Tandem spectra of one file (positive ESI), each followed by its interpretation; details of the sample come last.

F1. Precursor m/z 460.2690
460.2698 (int. 100) C26H38NO6+ precursor
443.2087 (int. 1)
415.2108 (int. 55) C24H31O6+ (C2H7N lost)
397.2021 (int. 2)
281.1366 (int. 7) C15H21O5+ (C11H17NO lost)
135.0799 (int. 10) C9H11O+
119.0855 (int. 35) C9H11+
107.0864 (int. 2)
Call: Ion formula probably C26H38NO6+. Observed at 35 s.

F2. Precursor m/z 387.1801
387.1811 (int. 100) C22H27O6+ precursor
369.1604 (int. 2)
331.1299 (int. 12)
281.1037 (int. 4)
267.1208 (int. 5) C14H19O5+ (C8H8O lost)
175.0157 (int. 4)
147.0646 (int. 3) C6H11O4+
129.0541 (int. 2)
121.0647 (int. 12) C8H9O+
119.0495 (int. 2)
105.0704 (int. 75) C8H9+
103.0531 (int. 2)
93.0697 (int. 3)
77.0405 (int. 2)
Call: [M+H]+ of C22H26O6; best candidate, uncertain: Cc1ccc(C2OC3COC(c4ccc(C)cc4)OC3C(C(O)CO)O2)cc1. Observed at 37 s.
Chance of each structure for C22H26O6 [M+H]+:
  Cc1ccc(C2OC3COC(c4ccc(C)cc4)OC3C(C(O)CO)O2)cc1 0.50
  Cc1ccc(C2OCC(C(O)C(O)C3COC(c4ccc(C)cc4)O3)O2)cc1 0.05
  none of these 0.45

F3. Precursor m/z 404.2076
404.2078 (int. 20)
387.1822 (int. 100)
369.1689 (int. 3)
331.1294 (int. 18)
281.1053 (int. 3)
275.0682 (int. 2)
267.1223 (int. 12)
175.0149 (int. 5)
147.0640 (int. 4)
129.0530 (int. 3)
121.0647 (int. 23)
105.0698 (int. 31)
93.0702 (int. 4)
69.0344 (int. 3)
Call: Ion formula probably C22H30NO6+. Observed at 38 s.

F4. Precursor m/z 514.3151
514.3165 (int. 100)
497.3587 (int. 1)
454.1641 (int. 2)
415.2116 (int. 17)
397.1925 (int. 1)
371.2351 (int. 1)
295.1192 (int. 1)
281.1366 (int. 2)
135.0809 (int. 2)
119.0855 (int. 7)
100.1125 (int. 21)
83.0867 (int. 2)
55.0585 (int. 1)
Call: By mass alone: 135.0809 C9H11O+, 119.0855 C9H11+, 100.1125 C6H14N+. Candidate ion formulas, none certain: C30H44NO6+ (score 0.26, explains 75%). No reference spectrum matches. Observed at 54 s.

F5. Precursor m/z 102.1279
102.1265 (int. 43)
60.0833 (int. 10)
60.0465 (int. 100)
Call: Ion formula probably C6H16N+. Observed at 62 s.

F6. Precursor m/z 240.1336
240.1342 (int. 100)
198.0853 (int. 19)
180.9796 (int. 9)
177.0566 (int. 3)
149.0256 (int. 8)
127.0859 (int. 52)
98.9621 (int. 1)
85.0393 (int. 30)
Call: Mass differences fit C3H6 to 198.0853. By mass alone: 85.0393 C3H5N2O+. Formula: undetermined. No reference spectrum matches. Observed at 88 s.

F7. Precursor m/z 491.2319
491.2292 (int. 30) C23H41O7P2+ precursor
435.1707 (int. 100) C19H33O7P2+ (C4H8 lost)
379.1053 (int. 8) C15H25O7P2+ (C8H16 lost)
361.1019 (int. 2)
229.0019 (int. 47) C5H11O6P2+
183.0418 (int. 19)
165.0306 (int. 12) C5H10O4P+
117.0108 (int. 4)
Call: Ion formula probably C23H41O7P2+. Likely class: Benzene and substituted derivatives. Observed at 106 s.

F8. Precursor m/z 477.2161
477.2162 (int. 71) C22H39O7P2+ precursor
435.1697 (int. 100) C19H33O7P2+ (C3H6 lost)
417.1533 (int. 4)
379.1096 (int. 18)
271.0466 (int. 2)
229.0022 (int. 65) C5H11O6P2+
183.0404 (int. 22)
165.0316 (int. 15) C5H10O4P+
159.0203 (int. 3)
147.0198 (int. 5) C5H8O3P+
117.0091 (int. 5)
Call: Ion formula probably C22H39O7P2+. Likely class: Benzene and substituted derivatives. Observed at 109 s.

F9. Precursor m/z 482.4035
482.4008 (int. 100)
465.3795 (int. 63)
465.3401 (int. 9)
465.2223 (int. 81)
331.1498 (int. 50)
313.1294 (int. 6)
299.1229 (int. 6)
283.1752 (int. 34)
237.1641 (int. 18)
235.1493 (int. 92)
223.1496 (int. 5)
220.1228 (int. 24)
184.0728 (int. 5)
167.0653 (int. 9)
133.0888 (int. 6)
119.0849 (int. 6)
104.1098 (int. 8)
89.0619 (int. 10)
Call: Ion formula probably C25H56NO7+. A better scan would help confirm this. Observed at 112 s.

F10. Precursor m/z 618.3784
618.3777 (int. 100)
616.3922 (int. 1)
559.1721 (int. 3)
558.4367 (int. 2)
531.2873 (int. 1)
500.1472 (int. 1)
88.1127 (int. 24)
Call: By mass alone: 88.1127 C5H14N+. Candidate ion formulas, none certain: C38H52NO6+ (score 0.10, explains 45%). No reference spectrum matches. Observed at 134 s.

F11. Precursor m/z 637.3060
637.3041 (int. 100) C33H51O8P2+ precursor
581.2408 (int. 57) C29H43O8P2+ (C4H8 lost)
525.1777 (int. 17) C25H35O8P2+ (C8H16 lost)
469.1200 (int. 3)
393.0847 (int. 5) C15H23O8P2+
337.0236 (int. 5)
Call: Ion formula probably C33H51O8P2+. Another ion of the same compound would help confirm this. Observed at 166 s.

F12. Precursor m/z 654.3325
654.3310 (int. 22) C33H54NO8P2+ precursor
637.3040 (int. 100) C33H51O8P2+ (NH3 lost)
581.2412 (int. 39) C29H43O8P2+ (C4H11N lost)
525.1791 (int. 10) C25H35O8P2+ (C8H19N lost)
393.0834 (int. 3)
337.0236 (int. 2)
Call: Ion formula probably C33H54NO8P2+. Observed at 166 s.
Chance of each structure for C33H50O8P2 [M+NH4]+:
  CC(C)(C)c1ccc(OP2(=O)OCC3(CO2)COP(=O)(Oc2ccc(C(C)(C)C)cc2C(C)(C)C)OC3)c(C(C)(C)C)c1 0.38
  none of these 0.62

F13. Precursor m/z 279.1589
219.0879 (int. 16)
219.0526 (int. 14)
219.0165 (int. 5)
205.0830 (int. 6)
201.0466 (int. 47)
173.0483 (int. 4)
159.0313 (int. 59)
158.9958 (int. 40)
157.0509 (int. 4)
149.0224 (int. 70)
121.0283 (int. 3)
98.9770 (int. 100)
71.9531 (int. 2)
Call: Reads as calcium adduct ion (CaC10H27N2O4+). Observed at 208 s.

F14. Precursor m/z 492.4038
492.4034 (int. 66) C30H54NO4+ precursor
475.3004 (int. 32)
475.2028 (int. 3)
419.2274 (int. 13)
391.2976 (int. 3)
363.1750 (int. 26)
307.1109 (int. 10)
251.0458 (int. 4)
149.0226 (int. 4) C8H5O3+
102.1285 (int. 100)
101.1198 (int. 3)
100.1166 (int. 4)
60.0818 (int. 2)
Call: Ion formula probably C30H54NO4+. This spectrum alone may not be enough to confirm it. Observed at 209 s.

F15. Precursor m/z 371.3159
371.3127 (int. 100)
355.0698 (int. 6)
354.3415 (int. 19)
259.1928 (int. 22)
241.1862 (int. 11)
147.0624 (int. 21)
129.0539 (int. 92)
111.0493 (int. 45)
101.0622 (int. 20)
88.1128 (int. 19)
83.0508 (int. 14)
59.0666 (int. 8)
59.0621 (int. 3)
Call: Ion formula probably C22H43O4+. This spectrum alone may not be enough to confirm it. Observed at 224 s.

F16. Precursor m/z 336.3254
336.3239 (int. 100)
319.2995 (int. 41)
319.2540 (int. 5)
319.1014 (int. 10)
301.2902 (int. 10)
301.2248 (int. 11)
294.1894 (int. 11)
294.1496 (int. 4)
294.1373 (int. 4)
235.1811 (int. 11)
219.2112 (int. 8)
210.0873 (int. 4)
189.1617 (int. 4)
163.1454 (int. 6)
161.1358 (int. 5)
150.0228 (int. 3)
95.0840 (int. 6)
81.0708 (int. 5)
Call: Ion formula probably C22H42NO+. Observed at 257 s.

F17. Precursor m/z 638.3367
638.3356 (int. 11) C33H54NO7P2+ precursor
623.3182 (int. 5)
623.1313 (int. 6)
622.9486 (int. 6)
622.7517 (int. 7)
622.3552 (int. 6)
621.3083 (int. 100) C33H51O7P2+ (NH3 lost)
619.3338 (int. 4)
565.2456 (int. 47) C29H43O7P2+ (C4H11N lost)
509.1837 (int. 34) C25H35O7P2+ (C8H19N lost)
453.1215 (int. 15) C21H27O7P2+ (C12H27N lost)
433.1534 (int. 4)
397.0595 (int. 5) C17H19O7P2+
335.1765 (int. 17)
279.1138 (int. 11) C15H20O3P+
271.2052 (int. 11) C19H27O+
223.0511 (int. 8) C11H12O3P+
215.1428 (int. 5) C15H19O+
Call: Ion formula probably C33H54NO7P2+. Observed at 288 s.
Chance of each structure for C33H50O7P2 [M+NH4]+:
  CC(C)(C)c1ccc(OP2OCC3(CO2)COP(=O)(Oc2ccc(C(C)(C)C)cc2C(C)(C)C)OC3)c(C(C)(C)C)c1 0.39
  none of these 0.61

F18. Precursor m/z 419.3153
419.3161 (int. 100) C26H43O4+ precursor
293.1707 (int. 10)
275.1642 (int. 28) C17H23O3+ (C9H20O lost)
149.0231 (int. 87) C8H5O3+
127.1486 (int. 14) C9H19+
121.0282 (int. 3)
85.1027 (int. 12)
71.0875 (int. 19)
57.0727 (int. 6)
Call: Likely Diisononyl phthalate, CC(C)CCCCCCOC(=O)c1ccccc1C(=O)OCCCCCCC(C)C or a close isomer (C26H42O4, [M+H]+). Likely class: Benzene and substituted derivatives. Observed at 295 s.
Chance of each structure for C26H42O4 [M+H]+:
  Diisononyl phthalate, CC(C)CCCCCCOC(=O)c1ccccc1C(=O)OCCCCCCC(C)C 0.38
  Bis(3,5,5-trimethylhexyl) phthalate, CC(CCOC(=O)c1ccccc1C(=O)OCCC(C)CC(C)(C)C)CC(C)(C)C 0.08
  none of these 0.54

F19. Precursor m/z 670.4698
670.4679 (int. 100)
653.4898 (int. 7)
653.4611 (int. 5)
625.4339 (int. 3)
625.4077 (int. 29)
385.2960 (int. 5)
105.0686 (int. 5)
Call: Mass differences fit C2H7N to 625.4077. Candidate ion formulas, none certain: C40H64NO7+ (score 0.15, explains 84%). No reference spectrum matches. Observed at 301 s.

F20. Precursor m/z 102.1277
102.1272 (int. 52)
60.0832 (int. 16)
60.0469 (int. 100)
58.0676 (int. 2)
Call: Ion formula probably C6H16N+. Observed at 316 s.

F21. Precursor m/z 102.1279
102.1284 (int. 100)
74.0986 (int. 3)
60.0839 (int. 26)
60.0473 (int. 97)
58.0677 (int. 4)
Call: Ion formula probably C6H16N+. Observed at 470 s.

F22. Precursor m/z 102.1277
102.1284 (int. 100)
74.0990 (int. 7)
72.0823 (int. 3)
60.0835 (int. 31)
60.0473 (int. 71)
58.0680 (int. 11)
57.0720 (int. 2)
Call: Ion formula probably C6H16N+. Possibly formed in the source. Observed at 671 s.

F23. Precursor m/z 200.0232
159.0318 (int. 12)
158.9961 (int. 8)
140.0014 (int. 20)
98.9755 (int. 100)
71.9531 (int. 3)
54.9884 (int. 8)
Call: Reads as calcium adduct ion (CaC6H10NO4+). Observed at 1099 s.

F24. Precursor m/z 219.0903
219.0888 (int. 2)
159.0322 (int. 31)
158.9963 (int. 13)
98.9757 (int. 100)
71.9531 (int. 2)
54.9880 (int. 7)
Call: Likely metal adduct ion. Observed at 1106 s.

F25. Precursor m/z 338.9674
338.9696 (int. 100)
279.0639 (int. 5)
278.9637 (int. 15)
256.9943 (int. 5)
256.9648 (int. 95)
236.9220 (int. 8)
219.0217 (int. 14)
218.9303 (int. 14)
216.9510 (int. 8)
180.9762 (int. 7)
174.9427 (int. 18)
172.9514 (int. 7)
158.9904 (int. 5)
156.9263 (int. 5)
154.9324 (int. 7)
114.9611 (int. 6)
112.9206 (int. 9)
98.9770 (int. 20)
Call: Likely inorganic or metal-containing ion. Observed at 1109 s.

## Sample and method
Source given for the study: Homo sapiens
Data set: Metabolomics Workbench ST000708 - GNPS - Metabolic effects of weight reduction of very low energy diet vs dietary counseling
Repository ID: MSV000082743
